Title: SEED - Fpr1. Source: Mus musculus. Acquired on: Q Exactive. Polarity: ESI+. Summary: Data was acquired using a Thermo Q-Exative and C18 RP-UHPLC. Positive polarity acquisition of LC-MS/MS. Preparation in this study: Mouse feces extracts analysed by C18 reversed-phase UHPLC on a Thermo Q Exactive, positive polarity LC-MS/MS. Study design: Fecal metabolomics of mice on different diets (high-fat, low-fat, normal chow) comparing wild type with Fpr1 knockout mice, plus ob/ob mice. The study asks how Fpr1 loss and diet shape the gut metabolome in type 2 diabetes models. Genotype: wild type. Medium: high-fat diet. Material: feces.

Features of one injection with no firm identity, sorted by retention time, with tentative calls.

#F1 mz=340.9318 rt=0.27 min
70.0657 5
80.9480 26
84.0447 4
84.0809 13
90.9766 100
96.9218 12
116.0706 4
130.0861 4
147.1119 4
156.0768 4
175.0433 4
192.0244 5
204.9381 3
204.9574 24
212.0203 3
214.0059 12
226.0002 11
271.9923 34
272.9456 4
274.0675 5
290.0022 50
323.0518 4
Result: By mass alone: 84.0809 C5H10N+, 70.0657 C4H8N+.

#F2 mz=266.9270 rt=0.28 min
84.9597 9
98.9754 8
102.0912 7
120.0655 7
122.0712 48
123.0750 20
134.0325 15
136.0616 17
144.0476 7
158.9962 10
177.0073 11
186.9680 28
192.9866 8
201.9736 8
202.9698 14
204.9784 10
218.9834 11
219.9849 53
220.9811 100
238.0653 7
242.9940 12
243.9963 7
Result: No annotation.

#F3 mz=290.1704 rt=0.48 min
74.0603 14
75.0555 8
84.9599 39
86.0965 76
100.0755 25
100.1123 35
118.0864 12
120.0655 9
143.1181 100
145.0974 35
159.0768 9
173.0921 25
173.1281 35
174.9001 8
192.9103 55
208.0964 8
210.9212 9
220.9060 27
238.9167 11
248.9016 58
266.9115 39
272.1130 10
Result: Ion formula probably C12H24N3O5+.
Structure candidates for C12H23N3O5 [M+H]+, most likely first: Thr-Ala-Val, CC(NC(=O)C(N)C(C)O)C(=O)NC(C(=O)O)C(C)C 5% | Gly-Ile-Thr, CCC(C)C(NC(=O)CN)C(=O)NC(C(=O)O)C(C)O 4% | Leu-Ser-Ala, CC(C)CC(N)C(=O)NC(CO)C(=O)NC(C)C(=O)O 3% | Gly-Leu-Thr, CC(C)CC(NC(=O)CN)C(=O)NC(C(=O)O)C(C)O 3% | Leu-Gly-Thr, CC(C)CC(N)C(=O)NCC(=O)NC(C(=O)O)C(C)O 3% | not listed 82%

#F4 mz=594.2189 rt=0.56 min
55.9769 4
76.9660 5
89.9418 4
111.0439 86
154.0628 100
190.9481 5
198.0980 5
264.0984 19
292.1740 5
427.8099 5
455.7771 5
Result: By mass alone: 111.0439 C6H7O2+. Tentative formulas, best first: C25H38N3NaO10P+ 0.09.

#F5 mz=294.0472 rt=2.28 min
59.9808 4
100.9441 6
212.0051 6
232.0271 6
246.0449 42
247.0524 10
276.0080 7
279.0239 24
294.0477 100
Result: Mass differences fit CH4S to 246.0449.

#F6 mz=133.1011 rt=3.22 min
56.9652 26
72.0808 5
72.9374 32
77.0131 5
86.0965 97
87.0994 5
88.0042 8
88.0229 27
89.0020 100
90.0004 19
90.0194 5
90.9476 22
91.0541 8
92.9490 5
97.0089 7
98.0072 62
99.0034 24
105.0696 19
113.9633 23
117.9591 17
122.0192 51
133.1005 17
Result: Mass differences fit C2H4 to 105.0696. By mass alone: 105.0696 C8H9+, 91.0541 C7H7+.

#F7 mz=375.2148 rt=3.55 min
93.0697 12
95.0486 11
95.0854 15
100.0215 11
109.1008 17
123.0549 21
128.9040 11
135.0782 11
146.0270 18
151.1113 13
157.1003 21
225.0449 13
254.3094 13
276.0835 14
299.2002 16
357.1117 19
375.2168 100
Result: Ion formula probably C20H32NaO5+. This ion alone may not settle the call.

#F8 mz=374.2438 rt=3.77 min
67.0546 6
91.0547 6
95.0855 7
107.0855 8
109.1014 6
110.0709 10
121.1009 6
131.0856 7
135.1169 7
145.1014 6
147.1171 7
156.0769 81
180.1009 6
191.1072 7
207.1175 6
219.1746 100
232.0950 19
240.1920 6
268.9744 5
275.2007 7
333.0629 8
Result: Likely formula C21H31N3O3 ([M+H]+, ion C21H32N3O3+). Likely class: Carboxylic acids and derivatives. This scan alone may not settle the call.
Structure candidates for C21H31N3O3 [M+H]+, most likely first: CC(C)(C)c1cc(CNC(Cc2cnc[nH]2)C(=O)O)cc(C(C)(C)C)c1O (in silico) 18% | not listed 82%

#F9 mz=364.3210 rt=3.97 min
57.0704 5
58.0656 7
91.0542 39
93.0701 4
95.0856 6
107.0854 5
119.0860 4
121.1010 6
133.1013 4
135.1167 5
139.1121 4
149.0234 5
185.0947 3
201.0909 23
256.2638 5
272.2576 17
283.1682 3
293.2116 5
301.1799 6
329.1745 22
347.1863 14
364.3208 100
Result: Likely formula C23H42NO2 ([M]+, ion C23H42NO2+).
Structure candidates for C23H42NO2 [M]+, most likely first: benzoxonium chloride, CCCCCCCCCCCC[N+](CCO)(CCO)Cc1ccccc1 20% | C[N+](C)(CCCCCCCCCCCCC(O)CO)Cc1ccccc1 (in silico) 11% | not listed 69%

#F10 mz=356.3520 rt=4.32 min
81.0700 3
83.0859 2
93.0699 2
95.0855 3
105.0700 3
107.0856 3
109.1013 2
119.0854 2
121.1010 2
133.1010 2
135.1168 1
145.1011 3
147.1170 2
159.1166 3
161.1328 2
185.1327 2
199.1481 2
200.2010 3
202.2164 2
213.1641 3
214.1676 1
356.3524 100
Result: Ion formula probably C22H46NO2+. This spectrum alone may not be enough to confirm it.

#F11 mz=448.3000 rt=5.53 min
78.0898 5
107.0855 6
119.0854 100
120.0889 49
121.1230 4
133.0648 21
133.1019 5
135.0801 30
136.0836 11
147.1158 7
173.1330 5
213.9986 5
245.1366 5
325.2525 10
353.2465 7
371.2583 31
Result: By mass alone: 173.1330 C13H17+, 119.0854 C9H11+, 107.0855 C8H11+.

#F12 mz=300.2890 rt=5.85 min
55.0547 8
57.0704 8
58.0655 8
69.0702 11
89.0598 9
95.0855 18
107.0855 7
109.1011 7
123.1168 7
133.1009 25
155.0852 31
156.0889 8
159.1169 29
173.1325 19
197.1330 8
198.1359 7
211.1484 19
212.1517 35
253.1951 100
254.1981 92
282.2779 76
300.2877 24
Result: Mass differences fit H2O to 282.2779. Likely formula C18H37NO2 ([M+H]+, ion C18H38NO2+). Much of the strong signal is not assigned to this ion.

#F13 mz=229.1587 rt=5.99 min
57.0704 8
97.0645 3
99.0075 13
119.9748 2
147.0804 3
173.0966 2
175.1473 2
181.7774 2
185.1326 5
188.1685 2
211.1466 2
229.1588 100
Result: Mass differences fit C4H8 to 173.0966. Ion formula probably C16H21O+.

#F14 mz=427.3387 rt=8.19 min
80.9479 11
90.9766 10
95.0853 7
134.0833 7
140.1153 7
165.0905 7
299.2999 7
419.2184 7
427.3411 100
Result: The ion is C23H48NaO5+. This ion alone may not settle the call.

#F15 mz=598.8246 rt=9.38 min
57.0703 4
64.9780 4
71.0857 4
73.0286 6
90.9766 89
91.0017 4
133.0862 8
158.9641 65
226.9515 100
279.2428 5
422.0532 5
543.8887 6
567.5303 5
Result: Likely inorganic or metal-containing ion. This scan alone may not settle the call.
